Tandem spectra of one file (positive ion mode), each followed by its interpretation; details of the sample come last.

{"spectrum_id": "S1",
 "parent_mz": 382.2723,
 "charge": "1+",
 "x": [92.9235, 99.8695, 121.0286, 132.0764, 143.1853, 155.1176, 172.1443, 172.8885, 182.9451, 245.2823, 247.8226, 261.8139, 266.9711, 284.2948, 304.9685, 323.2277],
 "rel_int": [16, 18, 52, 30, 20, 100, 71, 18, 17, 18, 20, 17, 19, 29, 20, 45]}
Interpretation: Ion formula probably C18H41NO5P+. Retention 426 s.

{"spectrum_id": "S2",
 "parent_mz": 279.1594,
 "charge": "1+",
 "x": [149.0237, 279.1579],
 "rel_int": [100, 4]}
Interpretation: [M+H]+ of C16H22O4; a weak lead is Dibutyl phthalate, CCCCOC(=O)c1ccccc1C(=O)OCCCC or something close to it. Confidence 0.52. Retention 387 s.
Peak formulas, by exact mass: 149.0237 C8H5O3+; 279.1579 precursor
Chance of each structure for C16H22O4 [M+H]+: Dibutyl phthalate, CCCCOC(=O)c1ccccc1C(=O)OCCCC, p=36%; Octyl hydrogen phthalate, CCCCCCCCOC(=O)c1ccccc1C(=O)O, p=5%; Diisobutyl phthalate, CC(C)COC(=O)c1ccccc1C(=O)OCC(C)C, p=5%; none of these, p=54%

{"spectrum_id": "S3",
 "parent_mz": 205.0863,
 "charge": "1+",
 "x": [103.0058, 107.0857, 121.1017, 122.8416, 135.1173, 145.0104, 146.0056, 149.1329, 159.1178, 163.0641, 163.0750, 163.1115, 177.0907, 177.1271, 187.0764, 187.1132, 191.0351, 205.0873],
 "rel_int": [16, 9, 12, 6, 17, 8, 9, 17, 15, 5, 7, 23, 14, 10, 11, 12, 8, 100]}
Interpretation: Ion formula probably C12H13O3+. This scan alone may not settle the call. Retention 448 s.

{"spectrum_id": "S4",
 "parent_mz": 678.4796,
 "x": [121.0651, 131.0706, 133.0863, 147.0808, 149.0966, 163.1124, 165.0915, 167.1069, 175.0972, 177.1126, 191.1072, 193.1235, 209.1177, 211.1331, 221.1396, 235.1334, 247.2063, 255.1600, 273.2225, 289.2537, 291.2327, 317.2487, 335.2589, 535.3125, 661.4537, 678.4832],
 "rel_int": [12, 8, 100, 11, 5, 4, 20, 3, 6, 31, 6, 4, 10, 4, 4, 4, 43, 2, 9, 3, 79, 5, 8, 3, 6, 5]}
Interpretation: [M+NH4]+ of C35H64O11; a weak lead is CCCCCCCCCc1ccc(OCCOCCOCCOCCOCCOCCOCCOCCOCCOCCO)cc1 or something close to it. Confidence 0.53. Retention 387 s.
Peak formulas, by exact mass: 121.0651 C8H9O+; 131.0706 C6H11O3+; 133.0863 C6H13O3+; 147.0808 C10H11O+; 149.0966 C10H13O+; 165.0915 C10H13O2+; 175.0972 C8H15O4+; 177.1126 C8H17O4+; 191.1072 C12H15O2+; 209.1177 C12H17O3+; 221.1396 C10H21O5+; 247.2063 C17H27O+; 273.2225 C19H29O+; 291.2327 C19H31O2+; 317.2487 C21H33O2+; 335.2589 C21H35O3+; 661.4537 C35H65O11+ loss of NH3; 678.4832 precursor
Chance of each structure for C35H64O11 [M+NH4]+: CCCCCCCCCc1ccc(OCCOCCOCCOCCOCCOCCOCCOCCOCCOCCO)cc1, p=34%; CC(C)CC(C)CC(C)c1ccc(OCCOCCOCCOCCOCCOCCOCCOCCOCCOCCO)cc1, p=6%; CCC(C)CCC(CC)c1ccc(OCCOCCOCCOCCOCCOCCOCCOCCOCCOCCO)cc1, p=6%; CCCCCCC(C)(C)c1ccc(OCCOCCOCCOCCOCCOCCOCCOCCOCCOCCO)cc1, p=4%; CC(C)CCCCCCc1ccc(OCCOCCOCCOCCOCCOCCOCCOCCOCCOCCO)cc1, p=3%; none of these, p=47%

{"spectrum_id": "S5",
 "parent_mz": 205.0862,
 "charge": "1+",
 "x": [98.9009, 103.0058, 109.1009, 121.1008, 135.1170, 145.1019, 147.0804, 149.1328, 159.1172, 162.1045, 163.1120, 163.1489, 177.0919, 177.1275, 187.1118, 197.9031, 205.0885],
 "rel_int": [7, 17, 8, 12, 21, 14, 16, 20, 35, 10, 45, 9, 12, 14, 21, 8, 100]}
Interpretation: Ion formula probably C12H13O3+. This scan alone may not settle the call. Retention 428 s.

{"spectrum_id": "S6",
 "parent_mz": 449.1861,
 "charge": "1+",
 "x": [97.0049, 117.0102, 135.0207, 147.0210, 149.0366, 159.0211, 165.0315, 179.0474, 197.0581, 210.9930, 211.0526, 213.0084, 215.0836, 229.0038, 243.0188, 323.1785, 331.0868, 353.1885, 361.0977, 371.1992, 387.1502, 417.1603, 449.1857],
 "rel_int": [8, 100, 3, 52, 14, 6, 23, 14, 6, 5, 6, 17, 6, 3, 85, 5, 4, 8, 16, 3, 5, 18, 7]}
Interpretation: Ion formula probably C20H35O7P2+. Confidence 0.58. Retention 385 s.
Peak formulas, by exact mass: 97.0049 CH6O3P+; 147.0210 C5H8O3P+; 149.0366 C5H10O3P+; 159.0211 C6H8O3P+; 165.0315 C5H10O4P+; 179.0474 C6H12O4P+; 210.9930 C5H9O5P2+; 211.0526 C10H12O3P+; 213.0084 C5H11O5P2+; 215.0836 C10H16O3P+; 243.0188 C6H13O6P2+; 323.1785 C18H28O3P+; 353.1885 C19H30O4P+ loss of CH5O3P; 361.0977 C15H23O6P2+ loss of C5H12O; 387.1502 C18H29O5P2+ loss of C2H6O2; 417.1603 C19H31O6P2+ loss of CH4O; 449.1857 precursor

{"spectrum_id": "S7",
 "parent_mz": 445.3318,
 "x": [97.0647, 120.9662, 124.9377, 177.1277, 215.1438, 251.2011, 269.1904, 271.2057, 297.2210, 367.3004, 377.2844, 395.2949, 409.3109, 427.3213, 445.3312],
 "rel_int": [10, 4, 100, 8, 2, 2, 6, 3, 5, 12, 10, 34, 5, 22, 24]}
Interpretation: C28H45O4+; most likely C28H44O4 as [M+H]+. No structure assigned. Retention 421 s.

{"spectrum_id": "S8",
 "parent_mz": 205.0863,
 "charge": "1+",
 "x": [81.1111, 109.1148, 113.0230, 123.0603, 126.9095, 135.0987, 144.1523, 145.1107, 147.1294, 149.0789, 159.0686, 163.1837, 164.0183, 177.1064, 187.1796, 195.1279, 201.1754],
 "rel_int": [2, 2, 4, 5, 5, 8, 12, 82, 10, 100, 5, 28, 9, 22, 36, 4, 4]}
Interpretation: Ion formula C12H13O3+; adduct and structure open. This scan alone may not settle the call. Much of the strong signal is not assigned to this ion. Retention 449 s.

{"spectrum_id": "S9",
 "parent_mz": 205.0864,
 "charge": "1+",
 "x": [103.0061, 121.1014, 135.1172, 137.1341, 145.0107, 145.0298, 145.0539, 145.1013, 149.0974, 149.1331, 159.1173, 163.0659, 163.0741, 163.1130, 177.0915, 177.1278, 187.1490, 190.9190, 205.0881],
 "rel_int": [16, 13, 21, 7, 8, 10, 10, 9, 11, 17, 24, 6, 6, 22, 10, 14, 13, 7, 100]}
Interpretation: Ion formula probably C12H13O3+. This scan alone may not settle the call. Retention 403 s.

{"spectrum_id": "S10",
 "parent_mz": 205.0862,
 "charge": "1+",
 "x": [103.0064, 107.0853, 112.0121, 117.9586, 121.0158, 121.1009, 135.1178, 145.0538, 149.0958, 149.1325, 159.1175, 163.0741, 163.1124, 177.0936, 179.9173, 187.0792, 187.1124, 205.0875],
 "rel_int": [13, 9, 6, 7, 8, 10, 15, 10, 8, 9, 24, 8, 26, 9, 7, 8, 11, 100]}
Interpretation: Ion formula probably C12H13O3+. This scan alone may not settle the call. Retention 436 s.

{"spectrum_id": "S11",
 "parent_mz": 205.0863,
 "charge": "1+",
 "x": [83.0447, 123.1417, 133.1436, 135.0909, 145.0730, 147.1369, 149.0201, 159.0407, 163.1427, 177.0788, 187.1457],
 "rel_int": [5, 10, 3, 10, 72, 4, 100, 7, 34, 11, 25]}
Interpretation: Ion formula C12H13O3+; adduct and structure open. This scan alone may not settle the call. Much of the strong signal is not assigned to this ion. Retention 415 s.

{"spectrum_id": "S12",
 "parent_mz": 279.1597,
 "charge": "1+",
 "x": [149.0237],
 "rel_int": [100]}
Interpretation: [M+H]+ of C16H22O4; a weak lead is Dibutyl phthalate, CCCCOC(=O)c1ccccc1C(=O)OCCCC or something close to it. Class: Benzene and substituted derivatives. Confidence 0.52. Retention 457 s.
Peak formulas, by exact mass: 149.0237 C8H5O3+
Chance of each structure for C16H22O4 [M+H]+: Dibutyl phthalate, CCCCOC(=O)c1ccccc1C(=O)OCCCC, p=52%; Diisobutyl phthalate, CC(C)COC(=O)c1ccccc1C(=O)OCC(C)C, p=7%; MEHP, CCCCC(CC)COC(=O)c1ccccc1C(=O)O, p=5%; none of these, p=36%

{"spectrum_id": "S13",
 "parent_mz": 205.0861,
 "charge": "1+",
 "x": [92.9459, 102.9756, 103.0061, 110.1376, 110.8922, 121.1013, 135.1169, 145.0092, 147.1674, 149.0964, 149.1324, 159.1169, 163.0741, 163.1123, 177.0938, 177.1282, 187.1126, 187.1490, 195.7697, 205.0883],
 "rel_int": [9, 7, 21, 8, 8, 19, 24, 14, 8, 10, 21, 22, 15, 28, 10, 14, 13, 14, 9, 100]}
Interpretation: Ion formula probably C12H13O3+. This scan alone may not settle the call. Retention 394 s.

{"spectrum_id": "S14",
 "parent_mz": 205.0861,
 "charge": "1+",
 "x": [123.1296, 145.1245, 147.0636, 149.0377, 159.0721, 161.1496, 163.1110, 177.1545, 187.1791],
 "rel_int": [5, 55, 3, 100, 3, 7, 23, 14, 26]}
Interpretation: Ion formula C12H13O3+; adduct and structure open. This scan alone may not settle the call. Much of the strong signal is not assigned to this ion. Retention 394 s.

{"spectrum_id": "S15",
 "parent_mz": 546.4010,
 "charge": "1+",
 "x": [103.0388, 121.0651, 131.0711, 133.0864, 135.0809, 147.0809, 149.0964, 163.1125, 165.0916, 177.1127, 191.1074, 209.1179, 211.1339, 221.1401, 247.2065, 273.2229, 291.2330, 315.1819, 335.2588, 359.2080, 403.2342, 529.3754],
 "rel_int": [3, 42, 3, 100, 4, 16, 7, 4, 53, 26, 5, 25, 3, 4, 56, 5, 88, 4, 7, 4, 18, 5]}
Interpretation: [M+NH4]+ of C29H52O8; a weak lead is CCCCCCCCCc1ccc(OCCOCCOCCOCCOCCOCCOCCO)cc1 or something close to it. Confidence 0.51. Retention 402 s.
Peak formulas, by exact mass: 121.0651 C8H9O+; 147.0809 C10H11O+; 149.0964 C10H13O+; 163.1125 C11H15O+; 165.0916 C10H13O2+; 191.1074 C12H15O2+; 209.1179 C12H17O3+; 247.2065 C17H27O+; 273.2229 C19H29O+; 291.2330 C19H31O2+; 315.1819 C16H27O6+; 403.2342 C20H35O8+; 529.3754 C29H53O8+ loss of NH3
Chance of each structure for C29H52O8 [M+NH4]+: CCCCCCCCCc1ccc(OCCOCCOCCOCCOCCOCCOCCO)cc1, p=21%; CCCCCCC(C)(C)c1ccc(OCCOCCOCCOCCOCCOCCOCCO)cc1, p=17%; none of these, p=62%

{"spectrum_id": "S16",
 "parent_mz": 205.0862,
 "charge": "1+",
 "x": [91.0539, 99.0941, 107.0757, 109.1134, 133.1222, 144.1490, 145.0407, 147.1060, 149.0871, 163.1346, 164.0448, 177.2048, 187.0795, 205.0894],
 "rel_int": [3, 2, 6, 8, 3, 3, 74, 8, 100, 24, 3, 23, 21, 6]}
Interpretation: Ion formula probably C12H13O3+. This scan alone may not settle the call. Much of the strong signal is not assigned to this ion. Retention 437 s.

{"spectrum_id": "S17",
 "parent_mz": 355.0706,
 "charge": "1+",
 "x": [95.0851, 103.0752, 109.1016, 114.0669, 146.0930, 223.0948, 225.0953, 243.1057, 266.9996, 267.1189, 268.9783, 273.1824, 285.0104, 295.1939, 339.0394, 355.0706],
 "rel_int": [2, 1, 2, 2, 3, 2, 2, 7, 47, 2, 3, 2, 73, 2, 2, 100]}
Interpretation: Likely siloxane background ion. Confidence 0.95. Retention 449 s.

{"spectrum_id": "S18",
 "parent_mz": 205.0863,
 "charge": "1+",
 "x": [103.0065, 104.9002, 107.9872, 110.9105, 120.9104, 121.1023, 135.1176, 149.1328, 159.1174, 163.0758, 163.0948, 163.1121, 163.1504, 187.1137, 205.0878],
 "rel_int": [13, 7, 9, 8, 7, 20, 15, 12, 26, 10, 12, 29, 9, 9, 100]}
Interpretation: Ion formula probably C12H13O3+. This scan alone may not settle the call. Retention 414 s.

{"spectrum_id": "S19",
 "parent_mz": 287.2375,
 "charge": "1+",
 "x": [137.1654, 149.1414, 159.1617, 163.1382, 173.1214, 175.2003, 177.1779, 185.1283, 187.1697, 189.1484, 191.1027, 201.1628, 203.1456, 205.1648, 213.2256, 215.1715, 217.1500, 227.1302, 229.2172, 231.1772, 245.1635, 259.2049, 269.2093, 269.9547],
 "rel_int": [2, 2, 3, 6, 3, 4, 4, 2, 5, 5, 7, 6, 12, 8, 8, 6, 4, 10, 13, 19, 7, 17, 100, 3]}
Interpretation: Ion formula probably C20H31O+. Another ion of the same compound would help confirm this. Much of the strong signal is not assigned to this ion. Retention 431 s.

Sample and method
Organism: Homo sapiens
Acquired on: LTQ Velos ETD
Preparation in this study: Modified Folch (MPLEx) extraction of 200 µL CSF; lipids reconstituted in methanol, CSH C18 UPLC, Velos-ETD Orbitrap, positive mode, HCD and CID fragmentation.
Sample metadata: method: lipidomics LC-MS/MS positive mode; material: cerebrospinal fluid; clinical group: reference population (no known metabolic disease)
Study: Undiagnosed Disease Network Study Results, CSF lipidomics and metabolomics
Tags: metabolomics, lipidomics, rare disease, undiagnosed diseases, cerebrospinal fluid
